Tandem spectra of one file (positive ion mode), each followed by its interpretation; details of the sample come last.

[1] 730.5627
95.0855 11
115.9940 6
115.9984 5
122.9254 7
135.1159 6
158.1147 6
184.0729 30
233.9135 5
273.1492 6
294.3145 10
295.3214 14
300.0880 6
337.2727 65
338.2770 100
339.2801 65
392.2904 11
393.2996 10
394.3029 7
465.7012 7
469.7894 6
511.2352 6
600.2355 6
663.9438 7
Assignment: Fragments with one fitting formula: 135.1159 C10H15+, 95.0855 C7H11+. No confident formula. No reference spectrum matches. RT 3514 s.

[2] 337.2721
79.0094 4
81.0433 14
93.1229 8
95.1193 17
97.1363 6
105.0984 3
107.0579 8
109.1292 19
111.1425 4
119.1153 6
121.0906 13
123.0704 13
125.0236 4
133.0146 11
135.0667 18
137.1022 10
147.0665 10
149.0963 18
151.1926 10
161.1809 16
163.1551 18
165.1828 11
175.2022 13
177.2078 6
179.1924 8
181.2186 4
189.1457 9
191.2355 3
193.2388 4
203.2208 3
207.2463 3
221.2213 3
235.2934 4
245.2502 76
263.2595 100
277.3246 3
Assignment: Composition C21H37O3+; not identified further. A better scan would help confirm this. Much of the strong signal is not assigned to this ion. RT 3545 s.

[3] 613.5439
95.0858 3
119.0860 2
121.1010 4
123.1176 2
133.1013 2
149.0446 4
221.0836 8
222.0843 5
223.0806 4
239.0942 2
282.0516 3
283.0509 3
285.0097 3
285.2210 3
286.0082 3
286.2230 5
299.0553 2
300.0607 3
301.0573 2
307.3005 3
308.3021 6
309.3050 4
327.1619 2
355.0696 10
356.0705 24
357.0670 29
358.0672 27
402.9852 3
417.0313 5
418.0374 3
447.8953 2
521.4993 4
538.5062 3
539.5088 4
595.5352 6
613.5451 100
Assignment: Losses from the precursor: H2O to 595.5352. Fragments with one fitting formula: 133.1013 C10H13+, 121.1010 C9H13+, 119.0860 C9H11+, 95.0858 C7H11+. No confident formula. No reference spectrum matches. RT 3502 s.

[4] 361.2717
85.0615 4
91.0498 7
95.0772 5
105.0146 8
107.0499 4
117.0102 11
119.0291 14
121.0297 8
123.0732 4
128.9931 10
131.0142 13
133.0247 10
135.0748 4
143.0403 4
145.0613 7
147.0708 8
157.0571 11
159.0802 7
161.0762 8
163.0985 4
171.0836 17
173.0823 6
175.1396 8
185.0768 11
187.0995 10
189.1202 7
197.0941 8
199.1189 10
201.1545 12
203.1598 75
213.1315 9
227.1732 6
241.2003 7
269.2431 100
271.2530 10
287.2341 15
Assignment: Composition C23H37O3+; not identified further. A better scan would help confirm this. Much of the strong signal is not assigned to this ion. RT 3498 s.

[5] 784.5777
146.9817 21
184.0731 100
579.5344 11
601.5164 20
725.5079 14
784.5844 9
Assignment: Tentative composition C42H84NNaO8P+. Class: Glycerophospholipids. (p = 0.63). RT 3547 s.
Annotated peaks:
146.9817: C2H5NaO4P+
725.5079: C39H75NaO8P+ loss of C3H9N
784.5844: precursor

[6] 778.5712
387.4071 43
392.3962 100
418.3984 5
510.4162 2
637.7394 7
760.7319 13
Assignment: Composition C45H81NO7P+; not identified further. A better scan would help confirm this. Much of the strong signal is not assigned to this ion. RT 3517 s.

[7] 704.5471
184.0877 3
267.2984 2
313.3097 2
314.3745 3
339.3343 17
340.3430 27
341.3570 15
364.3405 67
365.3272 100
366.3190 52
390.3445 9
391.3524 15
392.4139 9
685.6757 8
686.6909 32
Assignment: Tentative composition C39H77NO7P+. What was isolated is the M+2 isotope of that ion. RT 3468 s.

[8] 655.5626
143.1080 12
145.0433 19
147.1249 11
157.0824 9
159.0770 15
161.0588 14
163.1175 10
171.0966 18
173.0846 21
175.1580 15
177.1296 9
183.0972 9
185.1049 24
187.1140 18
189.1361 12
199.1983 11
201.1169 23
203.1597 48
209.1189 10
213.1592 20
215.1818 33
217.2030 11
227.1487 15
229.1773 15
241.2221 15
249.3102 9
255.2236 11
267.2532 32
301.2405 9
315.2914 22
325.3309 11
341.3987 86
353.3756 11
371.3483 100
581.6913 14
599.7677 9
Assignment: Composition C43H75O4+; not identified further. A better scan would help confirm this. Much of the strong signal is not assigned to this ion. RT 3520 s.

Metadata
Organism: Papio anubis
Acquired on: LTQ Orbitrap Velos (Thermo Scientific)
Material: fetal cardiac tissue
Project: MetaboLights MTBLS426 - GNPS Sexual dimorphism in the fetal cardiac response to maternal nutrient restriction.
Keywords: Papio anubis
Repository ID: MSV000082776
